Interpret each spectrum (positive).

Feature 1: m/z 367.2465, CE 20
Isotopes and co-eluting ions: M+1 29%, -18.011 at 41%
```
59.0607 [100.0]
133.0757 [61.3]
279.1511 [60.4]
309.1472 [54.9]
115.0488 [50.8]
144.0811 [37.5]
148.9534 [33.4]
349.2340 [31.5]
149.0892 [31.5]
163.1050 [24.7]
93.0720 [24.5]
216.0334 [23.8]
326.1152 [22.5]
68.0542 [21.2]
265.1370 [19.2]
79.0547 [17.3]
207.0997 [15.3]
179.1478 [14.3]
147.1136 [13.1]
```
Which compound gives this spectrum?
Best ion formula, uncertain: C19H36NaO5+. Another ion of the same compound would help confirm this. Some main peaks are unassigned, so the spectrum may be mixed. Retention 86 s.

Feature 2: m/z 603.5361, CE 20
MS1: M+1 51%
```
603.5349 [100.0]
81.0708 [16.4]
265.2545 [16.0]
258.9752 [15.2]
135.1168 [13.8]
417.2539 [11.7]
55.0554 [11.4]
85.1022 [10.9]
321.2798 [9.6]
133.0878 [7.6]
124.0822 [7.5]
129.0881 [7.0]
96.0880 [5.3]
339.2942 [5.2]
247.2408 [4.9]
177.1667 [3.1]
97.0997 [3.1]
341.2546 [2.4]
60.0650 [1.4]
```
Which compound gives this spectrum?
Low-mass fragments fit 97.0997 C7H13+, 85.1022 C6H13+, 81.0708 C6H9+, 55.0554 C4H7+. Formula: undetermined. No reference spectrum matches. Retention 493 s.

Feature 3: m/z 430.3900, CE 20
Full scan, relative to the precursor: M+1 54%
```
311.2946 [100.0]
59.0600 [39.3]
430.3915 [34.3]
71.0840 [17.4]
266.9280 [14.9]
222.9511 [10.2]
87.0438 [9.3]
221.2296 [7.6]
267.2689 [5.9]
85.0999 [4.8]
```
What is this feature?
Low-mass fragments fit 87.0438 C4H7O2+, 71.0840 C5H11+, 59.0600 C2H7N2+. Formula: undetermined. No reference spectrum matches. Retention 400 s.

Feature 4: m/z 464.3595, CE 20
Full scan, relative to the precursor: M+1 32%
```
171.1379 [100.0] C10H19O2+
57.0702 [30.2] C4H9+
59.0593 [17.2]
55.0557 [14.1] C4H7+
339.2852 [10.9] C21H39O3+ (loss of C3H11NO4)
340.1796 [8.0]
60.0814 [6.5]
157.1241 [6.0]
104.1085 [4.1]
215.1643 [4.0] C12H23O3+
184.0762 [3.5]
```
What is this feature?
[M+NH4]+ of C24H46O7; probably Tetraethylene glycol di(2-ethylhexanoate), CCCCC(CC)C(=O)OCCOCCOCCOCCOC(=O)C(CC)CCCC or a near isomer. Retention 160 s.
Structure candidates for C24H46O7 [M+NH4]+, most likely first: Tetraethylene glycol di(2-ethylhexanoate), CCCCC(CC)C(=O)OCCOCCOCCOCCOC(=O)C(CC)CCCC, p=30% | 2-[2-[2-(2-octanoyloxyethoxy)ethoxy]ethoxy]ethyl octanoate, CCCCCCCC(=O)OCCOCCOCCOCCOC(=O)CCCCCCC, p=4% | CC(C)CCCCC(=O)OCCOCCOCCOCCOC(=O)CCCCC(C)C, p=3% | CCCCCCCC(=O)OCCOCCOCCOCCOC(=O)C(CC)CCCC, p=3% | something else, p=60%

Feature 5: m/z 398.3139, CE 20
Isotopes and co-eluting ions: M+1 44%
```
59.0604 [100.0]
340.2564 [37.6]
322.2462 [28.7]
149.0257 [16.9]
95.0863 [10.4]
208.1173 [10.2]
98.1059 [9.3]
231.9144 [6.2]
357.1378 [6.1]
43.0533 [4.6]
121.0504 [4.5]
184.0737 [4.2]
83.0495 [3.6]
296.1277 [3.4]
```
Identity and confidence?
Low-mass fragments fit 95.0863 C7H11+, 59.0604 C2H7N2+. Formula candidates: C20H40N5O3+ (score 0.31, explains 79%). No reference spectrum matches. Retention 179 s.

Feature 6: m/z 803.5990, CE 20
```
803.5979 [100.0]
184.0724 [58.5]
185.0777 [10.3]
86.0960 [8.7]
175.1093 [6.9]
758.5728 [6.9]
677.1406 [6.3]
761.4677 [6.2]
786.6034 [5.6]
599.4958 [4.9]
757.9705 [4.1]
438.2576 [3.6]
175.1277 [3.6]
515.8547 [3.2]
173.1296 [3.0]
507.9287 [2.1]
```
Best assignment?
Precursor loses CH3NO to 758.5728. Low-mass fragments fit 86.0960 C5H12N+. Formula: undetermined. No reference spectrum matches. Retention 358 s.

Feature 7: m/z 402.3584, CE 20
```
283.2634 [100.0] C18H35O2+ (loss of C5H13NO2)
59.0608 [18.5]
139.0028 [14.8]
185.0819 [14.6]
402.3547 [13.3] C23H48NO4+ (precursor)
129.0196 [12.1]
113.0770 [9.4]
133.0855 [8.6]
102.0558 [7.9] C4H8NO2+
114.0925 [7.2] C6H12NO+
189.0710 [6.6]
349.1303 [6.5]
342.1572 [6.1]
284.2634 [5.3]
127.1091 [5.2]
324.2774 [5.0]
287.9363 [4.9]
152.0709 [4.4]
131.0305 [4.3]
341.9964 [4.3]
291.0177 [4.2]
241.2323 [3.8]
```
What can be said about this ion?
Best ion formula, uncertain: C23H48NO4+. This spectrum alone may not be enough to confirm it. Retention 40 s.

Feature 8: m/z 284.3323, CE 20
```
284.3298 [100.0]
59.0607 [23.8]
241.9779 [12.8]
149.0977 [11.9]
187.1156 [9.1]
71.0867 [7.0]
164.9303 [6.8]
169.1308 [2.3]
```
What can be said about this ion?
Low-mass fragments fit 71.0867 C5H11+, 59.0607 C2H7N2+. Formula: undetermined. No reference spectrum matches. Retention 137 s.

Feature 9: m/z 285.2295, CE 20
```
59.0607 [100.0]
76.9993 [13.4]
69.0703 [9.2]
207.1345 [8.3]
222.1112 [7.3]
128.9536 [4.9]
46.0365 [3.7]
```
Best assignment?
Low-mass fragments fit 69.0703 C5H9+, 59.0607 C2H7N2+. Formula: undetermined. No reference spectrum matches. Retention 265 s.

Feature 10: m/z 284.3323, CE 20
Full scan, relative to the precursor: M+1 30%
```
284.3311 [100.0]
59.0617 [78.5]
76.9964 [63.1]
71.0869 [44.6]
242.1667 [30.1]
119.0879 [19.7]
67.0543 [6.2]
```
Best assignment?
Low-mass fragments fit 71.0869 C5H11+, 59.0617 C2H7N2+. Formula: undetermined. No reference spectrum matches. Retention 267 s.

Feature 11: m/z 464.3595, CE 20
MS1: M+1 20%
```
171.1368 [100.0] C10H19O2+
213.0088 [8.9]
59.0609 [8.4]
57.0697 [8.0] C4H9+
91.0186 [5.0]
76.9962 [3.7]
195.1218 [3.6]
89.0593 [3.1]
125.1028 [3.1]
```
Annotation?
[M+NH4]+ of C24H46O7; probably Tetraethylene glycol di(2-ethylhexanoate), CCCCC(CC)C(=O)OCCOCCOCCOCCOC(=O)C(CC)CCCC or a near isomer. Retention 708 s.
Structure candidates for C24H46O7 [M+NH4]+, most likely first: Tetraethylene glycol di(2-ethylhexanoate), CCCCC(CC)C(=O)OCCOCCOCCOCCOC(=O)C(CC)CCCC, p=33% | 2-[2-[2-(2-octanoyloxyethoxy)ethoxy]ethoxy]ethyl octanoate, CCCCCCCC(=O)OCCOCCOCCOCCOC(=O)CCCCCCC, p=4% | CCCCCCCC(=O)OCCOCCOCCOCCOC(=O)C(CC)CCCC, p=3% | something else, p=60%

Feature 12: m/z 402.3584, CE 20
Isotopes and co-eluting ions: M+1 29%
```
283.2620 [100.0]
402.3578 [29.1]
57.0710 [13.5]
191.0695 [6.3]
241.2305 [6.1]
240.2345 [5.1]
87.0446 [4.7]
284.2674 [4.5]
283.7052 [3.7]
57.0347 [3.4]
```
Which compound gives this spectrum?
Formula candidates: C23H48NO4+ (score 0.87, explains 71%). Under C23H48NO4+: peaks explained: 283.2620 C18H35O2+, 240.2345 C15H30NO+, 87.0446 C4H7O2+, 57.0710 C4H9+. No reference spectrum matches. Retention 612 s.

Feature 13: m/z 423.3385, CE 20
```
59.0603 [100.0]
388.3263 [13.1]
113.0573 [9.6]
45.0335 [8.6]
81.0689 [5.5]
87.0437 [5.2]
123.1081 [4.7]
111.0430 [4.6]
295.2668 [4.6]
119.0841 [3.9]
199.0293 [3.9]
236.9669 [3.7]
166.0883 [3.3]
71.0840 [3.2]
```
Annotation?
Low-mass fragments fit 87.0437 C4H7O2+, 59.0603 C2H7N2+, 45.0335 C2H5O+. Formula: undetermined. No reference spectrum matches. Retention 266 s.

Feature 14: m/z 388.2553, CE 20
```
89.0603 [100.0] C4H9O2+
45.0346 [83.3] C2H5O+
296.3312 [67.2]
59.0602 [44.2]
133.0857 [38.9] C6H13O3+
58.0649 [26.2]
129.0563 [24.7]
111.0432 [17.5] C6H7O2+
236.1357 [17.2]
269.1495 [16.6]
147.0630 [13.1]
268.9539 [9.6]
327.3390 [9.4]
132.0990 [8.7]
269.2447 [7.9]
71.0840 [6.7] C5H11+
388.2510 [6.0] C16H38NO9+ (precursor)
131.0702 [5.7] C6H11O3+
85.1026 [4.0]
```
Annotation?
Best ion formula, uncertain: C16H38NO9+. This scan alone may not settle the call. The spectrum may be mixed. Retention 852 s.

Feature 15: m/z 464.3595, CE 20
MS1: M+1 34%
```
171.1378 [100.0] C10H19O2+
57.0704 [22.0] C4H9+
112.1112 [6.7]
362.9566 [5.9]
88.1116 [5.3]
87.0437 [4.5] C4H7O2+
194.1483 [3.4]
117.0900 [3.3]
```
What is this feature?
[M+NH4]+ of C24H46O7; probably Tetraethylene glycol di(2-ethylhexanoate), CCCCC(CC)C(=O)OCCOCCOCCOCCOC(=O)C(CC)CCCC or a near isomer. Retention 485 s.
Structure candidates for C24H46O7 [M+NH4]+, most likely first: Tetraethylene glycol di(2-ethylhexanoate), CCCCC(CC)C(=O)OCCOCCOCCOCCOC(=O)C(CC)CCCC, p=36% | something else, p=64%

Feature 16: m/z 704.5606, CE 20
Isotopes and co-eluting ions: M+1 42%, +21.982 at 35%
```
313.2735 [100.0] C19H37O3+
392.2901 [49.0] C20H43NO4P+
563.5387 [20.5] C37H71O3+ (loss of C2H8NO4P)
83.0872 [17.2] C6H11+
59.0600 [14.4]
314.2784 [11.5]
393.2943 [10.4]
69.0705 [10.2] C5H9+
315.2516 [9.9] C18H35O4+
101.0614 [8.3] C5H9O2+
85.0639 [8.1] C5H9O+
312.3245 [8.1] C20H42NO+
95.0859 [7.5] C7H11+
311.2959 [7.1] C20H39O2+
157.0841 [6.9] C8H13O3+
307.2977 [5.6] C21H39O+
341.3026 [5.4] C21H41O3+
297.2817 [5.4] C19H37O2+
345.0244 [5.0]
225.2204 [4.8] C15H29O+
307.1759 [4.8]
283.2603 [4.6] C18H35O2+
```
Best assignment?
Likely the lipid PE O-34:1 (C39H78NO7P, [M+H]+). Retention 709 s.

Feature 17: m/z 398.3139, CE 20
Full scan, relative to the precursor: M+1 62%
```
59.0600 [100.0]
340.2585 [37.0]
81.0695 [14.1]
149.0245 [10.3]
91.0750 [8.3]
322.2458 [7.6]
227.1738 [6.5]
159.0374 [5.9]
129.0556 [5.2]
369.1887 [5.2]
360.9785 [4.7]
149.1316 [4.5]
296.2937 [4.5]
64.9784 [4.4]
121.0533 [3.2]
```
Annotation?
Low-mass fragments fit 91.0750 C4H11O2+, 59.0600 C2H7N2+. Formula: undetermined. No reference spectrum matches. Retention 222 s.

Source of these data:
Organism listed for the study: Mesocricetus auratus
MS platform: Agilent 6545 QTOF
Study design: Untargeted lipidomics of Syrian hamster brain across hibernation stages: torpor, arousal and euthermic control. The study uses iterative MS/MS to annotate brain lipids and re-identify a methylated lysophosphatidic acid that increases in torpor.
Run details: material: Brain; chromatography: Reversed phase; Agilent InfinityLab Poroshell 120 EC-C18 (100 x 3mm,2.7um)
Data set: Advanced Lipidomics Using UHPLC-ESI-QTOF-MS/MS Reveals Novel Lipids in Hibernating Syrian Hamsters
